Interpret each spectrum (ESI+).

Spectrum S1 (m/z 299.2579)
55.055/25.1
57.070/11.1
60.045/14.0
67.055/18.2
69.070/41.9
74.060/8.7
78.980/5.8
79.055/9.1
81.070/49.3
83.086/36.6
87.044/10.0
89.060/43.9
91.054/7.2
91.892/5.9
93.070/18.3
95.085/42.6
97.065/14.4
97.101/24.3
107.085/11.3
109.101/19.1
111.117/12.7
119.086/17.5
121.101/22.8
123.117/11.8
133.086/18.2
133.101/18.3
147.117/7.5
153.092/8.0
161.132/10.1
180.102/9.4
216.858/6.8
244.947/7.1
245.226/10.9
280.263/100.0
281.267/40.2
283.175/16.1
The ion is C18H35O3+. Retention time: 4.7 min.
Peaks:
- 245.226 C18H29+ (3 H2O lost)
- 161.132 C12H17+ (C6H18O3 lost)
- 153.092 C9H13O2+ (C9H22O lost)
- 147.117 C11H15+ (C7H20O3 lost)
- 133.101 C10H13+ (C8H22O3 lost)
- 123.117 C9H15+ (C9H20O3 lost)
- 121.101 C9H13+ (C9H22O3 lost)
- 119.086 C9H11+ (C9H24O3 lost)
- 111.117 C8H15+ (C10H20O3 lost)
- 109.101 C8H13+ (C10H22O3 lost)
- 107.085 C8H11+ (C10H24O3 lost)
- 97.101 C7H13+
- 97.065 C6H9O+
- 95.085 C7H11+
- 93.070 C7H9+
- 91.054 C7H7+
- 87.044 C4H7O2+
- 83.086 C6H11+
- 81.070 C6H9+
- 79.055 C6H7+
- 69.070 C5H9+
- 67.055 C5H7+
- 57.070 C4H9+
- 55.055 C4H7+

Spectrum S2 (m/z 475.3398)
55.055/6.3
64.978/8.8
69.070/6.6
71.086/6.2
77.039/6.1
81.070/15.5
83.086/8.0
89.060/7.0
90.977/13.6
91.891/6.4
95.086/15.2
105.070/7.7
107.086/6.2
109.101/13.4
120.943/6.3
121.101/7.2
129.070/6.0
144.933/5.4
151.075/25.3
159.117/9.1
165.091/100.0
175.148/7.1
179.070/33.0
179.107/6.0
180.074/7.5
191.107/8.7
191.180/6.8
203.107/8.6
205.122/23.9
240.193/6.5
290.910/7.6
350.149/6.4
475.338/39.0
Best ion formula, uncertain: C29H47O5+. This scan alone may not settle the call. Retention time: 5.1 min.
Peaks:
- 475.338 precursor
- 205.122 C13H17O2+
- 203.107 C13H15O2+
- 191.180 C14H23+
- 191.107 C12H15O2+
- 179.107 C11H15O2+
- 179.070 C10H11O3+
- 175.148 C13H19+
- 165.091 C10H13O2+
- 159.117 C12H15+
- 151.075 C9H11O2+
- 129.070 C10H9+
- 121.101 C9H13+
- 109.101 C8H13+
- 107.086 C8H11+
- 105.070 C8H9+
- 95.086 C7H11+
- 83.086 C6H11+
- 81.070 C6H9+
- 77.039 C6H5+
- 71.086 C5H11+
- 69.070 C5H9+
- 55.055 C4H7+

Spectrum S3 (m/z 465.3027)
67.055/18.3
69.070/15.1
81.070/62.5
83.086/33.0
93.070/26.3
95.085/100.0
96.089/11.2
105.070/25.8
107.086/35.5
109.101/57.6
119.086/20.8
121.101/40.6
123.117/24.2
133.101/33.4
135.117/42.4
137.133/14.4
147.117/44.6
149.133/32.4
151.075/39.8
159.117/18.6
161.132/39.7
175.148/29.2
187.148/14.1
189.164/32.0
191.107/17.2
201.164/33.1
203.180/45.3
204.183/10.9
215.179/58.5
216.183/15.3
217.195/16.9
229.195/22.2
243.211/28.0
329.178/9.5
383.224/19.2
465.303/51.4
Likely formula C27H48O6S ([M+H-2H2O]+, ion C27H45O4S+). Retention time: 5.2 min.
Peaks:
- 465.303 precursor
- 383.224 C21H35O4S+ (C6H10 lost)
- 329.178 C17H29O4S+ (C10H16 lost)
- 243.211 C18H27+
- 229.195 C17H25+
- 217.195 C16H25+
- 215.179 C16H23+
- 203.180 C15H23+
- 201.164 C15H21+
- 191.107 C12H15O2+
- 189.164 C14H21+
- 187.148 C14H19+
- 175.148 C13H19+
- 161.132 C12H17+
- 159.117 C12H15+
- 151.075 C9H11O2+
- 149.133 C11H17+
- 147.117 C11H15+
- 137.133 C10H17+
- 135.117 C10H15+
- 133.101 C10H13+
- 123.117 C9H15+
- 121.101 C9H13+
- 119.086 C9H11+
- 109.101 C8H13+
- 107.086 C8H11+
- 105.070 C8H9+
- 95.085 C7H11+
- 93.070 C7H9+
- 83.086 C6H11+
- 81.070 C6H9+
- 69.070 C5H9+
- 67.055 C5H7+
Structure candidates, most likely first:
- CC(CCCC(C)C1CCC2C3C(O)CC4CC(O)CCC4(C)C3CCC12C)COS(=O)(=O)O as [M+H-2H2O]+ (in silico), p=0.10
- CC(C)=CCCC(C)C1CCC2C3CC=C4CC(OS(=O)(=O)O)CCC4(C)C3CCC12C as [M+H]+, p=0.07
- CC(C)C(CCC(C)C1CCC2C3C(O)CC4CC(O)CCC4(C)C3CCC12C)OS(=O)(=O)O as [M+H-2H2O]+, p=0.05
- none of these, p=0.78

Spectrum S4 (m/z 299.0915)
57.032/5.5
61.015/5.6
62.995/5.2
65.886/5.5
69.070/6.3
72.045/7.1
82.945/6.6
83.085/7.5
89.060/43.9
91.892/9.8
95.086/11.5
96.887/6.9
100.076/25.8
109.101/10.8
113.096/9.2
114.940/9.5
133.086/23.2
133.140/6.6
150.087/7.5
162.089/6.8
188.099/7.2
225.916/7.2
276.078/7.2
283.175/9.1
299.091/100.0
Best ion formula, uncertain: C17H15O5+. The call may need more than this one scan. Retention time: 5.3 min.

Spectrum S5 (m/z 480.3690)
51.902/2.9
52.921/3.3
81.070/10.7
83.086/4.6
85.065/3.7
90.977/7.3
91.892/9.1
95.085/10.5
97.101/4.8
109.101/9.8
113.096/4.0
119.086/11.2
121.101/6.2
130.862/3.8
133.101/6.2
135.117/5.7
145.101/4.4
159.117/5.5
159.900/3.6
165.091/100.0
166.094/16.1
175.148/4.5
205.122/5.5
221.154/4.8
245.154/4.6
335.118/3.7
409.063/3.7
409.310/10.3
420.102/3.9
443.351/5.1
Likely formula C28H46O5 ([M+NH4]+, ion C28H50NO5+). This scan alone may not settle the call. Retention time: 5.2 min.
Peaks:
- 409.310 C28H41O2+ (H9NO3 lost)
- 245.154 C16H21O2+
- 221.154 C14H21O2+
- 205.122 C13H17O2+
- 175.148 C13H19+
- 165.091 C10H13O2+
- 159.117 C12H15+
- 145.101 C11H13+
- 135.117 C10H15+
- 133.101 C10H13+
- 121.101 C9H13+
- 119.086 C9H11+
- 113.096 C7H13O+
- 109.101 C8H13+
- 97.101 C7H13+
- 95.085 C7H11+
- 83.086 C6H11+
- 81.070 C6H9+
Structure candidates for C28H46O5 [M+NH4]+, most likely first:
- Hippuristanol, CC1CC2(OC3CC4C5CCC6CC(O)CCC6(C)C5C(O)CC4(C)C3C2(C)O)OC1(C)C, p=0.20
- CC(=CCC(C)C1CCC2C3C(O)CC4CC(O)CCC4(C)C3CC(O)C12C)C(C)C(=O)O, p=0.06
- none of these, p=0.74

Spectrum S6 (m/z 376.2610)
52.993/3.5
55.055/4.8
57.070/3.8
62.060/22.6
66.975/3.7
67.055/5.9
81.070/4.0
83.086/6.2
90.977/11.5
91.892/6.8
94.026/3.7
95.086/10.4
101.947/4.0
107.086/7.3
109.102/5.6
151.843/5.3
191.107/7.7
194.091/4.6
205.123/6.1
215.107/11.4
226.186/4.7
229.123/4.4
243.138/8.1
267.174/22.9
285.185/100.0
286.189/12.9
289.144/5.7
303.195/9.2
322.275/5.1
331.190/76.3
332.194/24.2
Low-mass fragments fit 109.102 C8H13+, 107.086 C8H11+, 95.086 C7H11+, 83.086 C6H11+, 67.055 C5H7+, 62.060 C2H8NO+. Formula candidates: C19H39NO4P+, score 0.14. Retention time: 5.1 min.

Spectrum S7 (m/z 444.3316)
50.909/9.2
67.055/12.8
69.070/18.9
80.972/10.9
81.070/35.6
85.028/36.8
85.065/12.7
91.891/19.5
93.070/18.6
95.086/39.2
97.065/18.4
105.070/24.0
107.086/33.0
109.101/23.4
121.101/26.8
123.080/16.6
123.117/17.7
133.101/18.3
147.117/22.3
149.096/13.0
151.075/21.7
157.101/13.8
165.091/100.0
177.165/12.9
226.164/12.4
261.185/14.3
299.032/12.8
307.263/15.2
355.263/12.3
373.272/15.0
Best ion formula, uncertain: C24H46NO6+. This ion alone may not settle the call. Retention time: 5.0 min.
Peaks:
- 355.263 C24H35O2+ (H11NO4 lost)
- 307.263 C20H35O2+ (C4H11NO4 lost)
- 177.165 C13H21+
- 165.091 C10H13O2+
- 157.101 C12H13+
- 151.075 C9H11O2+
- 149.096 C10H13O+
- 147.117 C11H15+
- 133.101 C10H13+
- 123.117 C9H15+
- 123.080 C8H11O+
- 121.101 C9H13+
- 109.101 C8H13+
- 107.086 C8H11+
- 105.070 C8H9+
- 97.065 C6H9O+
- 95.086 C7H11+
- 93.070 C7H9+
- 85.065 C5H9O+
- 85.028 C4H5O2+
- 81.070 C6H9+
- 69.070 C5H9+
- 67.055 C5H7+

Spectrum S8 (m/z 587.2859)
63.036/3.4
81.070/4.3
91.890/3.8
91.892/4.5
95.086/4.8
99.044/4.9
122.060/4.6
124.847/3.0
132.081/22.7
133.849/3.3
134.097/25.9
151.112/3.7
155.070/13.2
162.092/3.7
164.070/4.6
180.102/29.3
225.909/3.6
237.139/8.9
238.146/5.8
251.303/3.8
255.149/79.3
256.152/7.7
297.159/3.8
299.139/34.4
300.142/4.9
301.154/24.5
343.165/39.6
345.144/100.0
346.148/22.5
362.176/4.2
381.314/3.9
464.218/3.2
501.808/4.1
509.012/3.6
Likely formula C33H38N4O6 ([M+H]+, ion C33H39N4O6+). Retention time: 4.2 min.
Peaks:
- 362.176 C23H24NO3+
- 345.144 C18H21N2O5+
- 343.165 C19H23N2O4+
- 301.154 C17H21N2O3+
- 299.139 C17H19N2O3+
- 255.149 C16H19N2O+
- 237.139 C16H17N2+
- 180.102 C10H14NO2+
- 164.070 C9H10NO2+
- 155.070 C8H11O3+
- 134.097 C9H12N+
- 132.081 C9H10N+
- 122.060 C7H8NO+
- 99.044 C5H7O2+
- 95.086 C7H11+
- 81.070 C6H9+

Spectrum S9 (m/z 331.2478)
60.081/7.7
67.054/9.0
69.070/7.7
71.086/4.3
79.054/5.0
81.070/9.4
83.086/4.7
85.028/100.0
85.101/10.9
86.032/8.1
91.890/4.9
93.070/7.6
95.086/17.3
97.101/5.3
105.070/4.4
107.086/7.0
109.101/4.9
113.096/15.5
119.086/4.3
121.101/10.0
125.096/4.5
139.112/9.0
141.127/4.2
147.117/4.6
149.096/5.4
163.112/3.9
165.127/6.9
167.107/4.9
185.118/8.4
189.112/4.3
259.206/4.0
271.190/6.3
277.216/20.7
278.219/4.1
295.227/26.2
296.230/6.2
Likely formula C18H34O5 ([M+H]+, ion C18H35O5+). Retention time: 4.1 min.
Peaks:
- 295.227 C18H31O3+ (2 H2O lost)
- 277.216 C18H29O2+ (3 H2O lost)
- 271.190 C15H27O4+ (C3H8O lost)
- 189.112 C9H17O4+ (C9H18O lost)
- 185.118 C10H17O3+ (C8H18O2 lost)
- 167.107 C10H15O2+ (C8H20O3 lost)
- 165.127 C11H17O+ (C7H18O4 lost)
- 149.096 C10H13O+ (C8H22O4 lost)
- 147.117 C11H15+ (C7H20O5 lost)
- 141.127 C9H17O+ (C9H18O4 lost)
- 139.112 C9H15O+ (C9H20O4 lost)
- 125.096 C8H13O+
- 121.101 C9H13+
- 119.086 C9H11+
- 113.096 C7H13O+
- 109.101 C8H13+
- 107.086 C8H11+
- 105.070 C8H9+
- 97.101 C7H13+
- 95.086 C7H11+
- 93.070 C7H9+
- 85.101 C6H13+
- 85.028 C4H5O2+
- 83.086 C6H11+
- 81.070 C6H9+
- 79.054 C6H7+
- 71.086 C5H11+
- 69.070 C5H9+
- 67.054 C5H7+

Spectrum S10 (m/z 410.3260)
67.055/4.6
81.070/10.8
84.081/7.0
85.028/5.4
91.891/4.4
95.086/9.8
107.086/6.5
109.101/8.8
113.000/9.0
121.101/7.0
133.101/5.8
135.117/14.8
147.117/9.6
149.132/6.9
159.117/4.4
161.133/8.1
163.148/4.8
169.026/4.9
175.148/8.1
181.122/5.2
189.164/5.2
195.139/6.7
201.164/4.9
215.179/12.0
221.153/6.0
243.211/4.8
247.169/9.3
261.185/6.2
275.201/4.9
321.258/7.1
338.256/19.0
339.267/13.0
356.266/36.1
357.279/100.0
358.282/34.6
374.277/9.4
Likely Deoxycholic acid, CC(CCC(=O)O)C1CCC2C3CCC4CC(O)CCC4(C)C3CC(O)C12C or a close isomer (C24H40O4, [M+NH4]+). Retention time: 5.0 min.
Peaks:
- 357.279 C24H37O2+ (2 H2O + NH3 lost)
- 321.258 C24H33+ (H11NO4 lost)
- 221.153 C14H21O2+ (C10H23NO2 lost)
- 215.179 C16H23+ (C8H21NO4 lost)
- 201.164 C15H21+
- 195.139 C12H19O2+
- 189.164 C14H21+
- 181.122 C11H17O2+
- 175.148 C13H19+
- 163.148 C12H19+
- 161.133 C12H17+
- 159.117 C12H15+
- 149.132 C11H17+
- 147.117 C11H15+
- 135.117 C10H15+
- 133.101 C10H13+
- 121.101 C9H13+
- 109.101 C8H13+
- 107.086 C8H11+
- 95.086 C7H11+
- 85.028 C4H5O2+
- 81.070 C6H9+
- 67.055 C5H7+
Structure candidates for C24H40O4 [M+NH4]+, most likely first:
- Deoxycholic acid, CC(CCC(=O)O)C1CCC2C3CCC4CC(O)CCC4(C)C3CC(O)C12C, p=0.40
- Hyodeoxycholic acid, CC(CCC(=O)O)C1CCC2C3CC(O)C4CC(O)CCC4(C)C3CCC12C, p=0.08
- ChenoDeoxyCholic acid, CC(CCC(=O)O)C1CCC2C3C(O)CC4CC(O)CCC4(C)C3CCC12C, p=0.08
- CC(CCC(=O)O)C1CCC2C3CCC4CC(O)CCC4(C)C3C(O)CC12C, p=0.04
- 11beta,12beta-Dihydroxy-5beta-cholan-24-oic Acid, CC(CCC(=O)O)C1CCC2C3CCC4CCCCC4(C)C3C(O)C(O)C12C, p=0.04
- none of these, p=0.36

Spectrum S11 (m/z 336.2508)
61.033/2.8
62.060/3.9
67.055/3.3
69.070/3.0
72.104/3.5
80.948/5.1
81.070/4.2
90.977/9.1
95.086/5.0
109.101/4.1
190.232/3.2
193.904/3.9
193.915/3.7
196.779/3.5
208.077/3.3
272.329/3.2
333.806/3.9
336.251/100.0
The ion is C18H35NNaO3+. This ion alone may not settle the call. Retention time: 5.2 min.

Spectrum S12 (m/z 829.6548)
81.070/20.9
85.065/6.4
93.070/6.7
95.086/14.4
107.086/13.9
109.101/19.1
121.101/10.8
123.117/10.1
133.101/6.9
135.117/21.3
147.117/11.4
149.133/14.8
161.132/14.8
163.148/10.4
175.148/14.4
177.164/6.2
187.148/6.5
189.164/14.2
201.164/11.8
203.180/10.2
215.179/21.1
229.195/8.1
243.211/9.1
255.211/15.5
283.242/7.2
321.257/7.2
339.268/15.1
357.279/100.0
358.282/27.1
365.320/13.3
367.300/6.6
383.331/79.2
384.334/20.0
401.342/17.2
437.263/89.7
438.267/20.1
Low-mass fragments fit 163.148 C12H19+, 161.132 C12H17+, 149.133 C11H17+, 147.117 C11H15+, 135.117 C10H15+, 133.101 C10H13+, 123.117 C9H15+, 121.101 C9H13+, 109.101 C8H13+, 107.086 C8H11+, 95.086 C7H11+, 93.070 C7H9+, 85.065 C5H9O+, 81.070 C6H9+. Retention time: 4.9 min.

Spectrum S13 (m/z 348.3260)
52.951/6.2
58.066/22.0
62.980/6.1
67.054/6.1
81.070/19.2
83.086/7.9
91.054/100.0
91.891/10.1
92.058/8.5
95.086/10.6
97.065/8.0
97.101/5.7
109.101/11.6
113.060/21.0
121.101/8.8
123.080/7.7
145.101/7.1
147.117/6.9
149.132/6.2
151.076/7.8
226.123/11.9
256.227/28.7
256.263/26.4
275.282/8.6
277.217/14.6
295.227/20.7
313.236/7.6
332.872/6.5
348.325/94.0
Best ion formula, uncertain: C23H42NO+. Retention time: 4.3 min.
Peaks:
- 348.325 precursor
- 256.263 C16H34NO+ (C7H8 lost)
- 149.132 C11H17+ (C12H25NO lost)
- 147.117 C11H15+
- 145.101 C11H13+
- 123.080 C8H11O+
- 121.101 C9H13+
- 109.101 C8H13+
- 97.101 C7H13+
- 97.065 C6H9O+
- 95.086 C7H11+
- 91.054 C7H7+
- 83.086 C6H11+
- 81.070 C6H9+
- 67.054 C5H7+
- 58.066 C3H8N+

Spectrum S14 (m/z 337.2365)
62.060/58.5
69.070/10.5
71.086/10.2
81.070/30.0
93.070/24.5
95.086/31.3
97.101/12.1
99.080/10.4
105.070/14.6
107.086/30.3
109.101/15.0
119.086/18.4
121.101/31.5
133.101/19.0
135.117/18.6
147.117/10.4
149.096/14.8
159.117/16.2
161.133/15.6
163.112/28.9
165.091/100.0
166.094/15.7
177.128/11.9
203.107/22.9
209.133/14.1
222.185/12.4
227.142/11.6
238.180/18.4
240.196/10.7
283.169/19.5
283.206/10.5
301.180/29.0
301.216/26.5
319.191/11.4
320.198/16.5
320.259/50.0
Best ion formula, uncertain: C20H33O4+. Retention time: 4.3 min.
Peaks:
- 301.216 C20H29O2+ (2 H2O lost)
- 283.206 C20H27O+ (3 H2O lost)
- 177.128 C12H17O+ (C8H16O3 lost)
- 165.091 C10H13O2+ (C10H20O2 lost)
- 163.112 C11H15O+ (C9H18O3 lost)
- 161.133 C12H17+ (C8H16O4 lost)
- 159.117 C12H15+ (C8H18O4 lost)
- 149.096 C10H13O+ (C10H20O3 lost)
- 147.117 C11H15+ (C9H18O4 lost)
- 135.117 C10H15+
- 133.101 C10H13+
- 121.101 C9H13+
- 119.086 C9H11+
- 109.101 C8H13+
- 107.086 C8H11+
- 105.070 C8H9+
- 99.080 C6H11O+
- 97.101 C7H13+
- 95.086 C7H11+
- 93.070 C7H9+
- 81.070 C6H9+
- 71.086 C5H11+
- 69.070 C5H9+

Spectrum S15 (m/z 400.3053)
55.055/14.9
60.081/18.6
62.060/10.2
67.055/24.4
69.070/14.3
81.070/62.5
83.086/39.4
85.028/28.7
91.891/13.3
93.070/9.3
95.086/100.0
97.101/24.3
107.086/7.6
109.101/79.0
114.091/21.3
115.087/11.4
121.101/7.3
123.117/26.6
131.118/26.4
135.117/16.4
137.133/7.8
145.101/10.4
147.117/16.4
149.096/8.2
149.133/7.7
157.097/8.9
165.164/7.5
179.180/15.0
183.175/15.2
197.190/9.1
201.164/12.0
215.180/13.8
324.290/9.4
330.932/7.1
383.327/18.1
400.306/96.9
Best ion formula, uncertain: C22H42NO5+. Retention time: 4.5 min.
Peaks:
- 400.306 precursor
- 324.290 C20H38NO2+ (C2H4O3 lost)
- 215.180 C16H23+ (C6H19NO5 lost)
- 201.164 C15H21+ (C7H21NO5 lost)
- 197.190 C13H25O+
- 183.175 C12H23O+
- 179.180 C13H23+
- 165.164 C12H21+
- 149.133 C11H17+
- 149.096 C10H13O+
- 147.117 C11H15+
- 145.101 C11H13+
- 137.133 C10H17+
- 135.117 C10H15+
- 123.117 C9H15+
- 121.101 C9H13+
- 114.091 C6H12NO+
- 109.101 C8H13+
- 107.086 C8H11+
- 97.101 C7H13+
- 95.086 C7H11+
- 93.070 C7H9+
- 85.028 C4H5O2+
- 83.086 C6H11+
- 81.070 C6H9+
- 69.070 C5H9+
- 67.055 C5H7+
- 62.060 C2H8NO+
- 60.081 C3H10N+
- 55.055 C4H7+

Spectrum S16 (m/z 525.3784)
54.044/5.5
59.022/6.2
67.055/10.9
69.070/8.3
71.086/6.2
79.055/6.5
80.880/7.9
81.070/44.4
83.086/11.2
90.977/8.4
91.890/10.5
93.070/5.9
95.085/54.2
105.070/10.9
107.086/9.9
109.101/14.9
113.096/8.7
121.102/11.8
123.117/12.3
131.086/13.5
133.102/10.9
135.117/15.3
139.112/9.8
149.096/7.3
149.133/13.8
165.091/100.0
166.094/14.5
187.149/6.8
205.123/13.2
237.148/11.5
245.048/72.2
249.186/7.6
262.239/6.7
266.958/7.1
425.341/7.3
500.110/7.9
Best ion formula, uncertain: C30H53O7+. This scan alone may not settle the call. Retention time: 5.2 min.
Peaks:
- 425.341 C29H45O2+ (CH8O5 lost)
- 249.186 C16H25O2+
- 237.148 C14H21O3+
- 205.123 C13H17O2+
- 187.149 C14H19+
- 165.091 C10H13O2+
- 149.133 C11H17+
- 149.096 C10H13O+
- 139.112 C9H15O+
- 135.117 C10H15+
- 133.102 C10H13+
- 131.086 C10H11+
- 123.117 C9H15+
- 121.102 C9H13+
- 113.096 C7H13O+
- 109.101 C8H13+
- 107.086 C8H11+
- 105.070 C8H9+
- 95.085 C7H11+
- 93.070 C7H9+
- 83.086 C6H11+
- 81.070 C6H9+
- 79.055 C6H7+
- 71.086 C5H11+
- 69.070 C5H9+
- 67.055 C5H7+

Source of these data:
Organism or sample type: Homo sapiens
Acquired on: Q Exactive
Study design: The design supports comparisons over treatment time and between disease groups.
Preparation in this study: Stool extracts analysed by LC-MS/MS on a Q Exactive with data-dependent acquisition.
Material: feces
Clinical group: Crohn's disease
Time: week 3
Dataset: Untargeted Metabolomics Samples UCSD
Keywords: untargeted metabolomics, LCMS
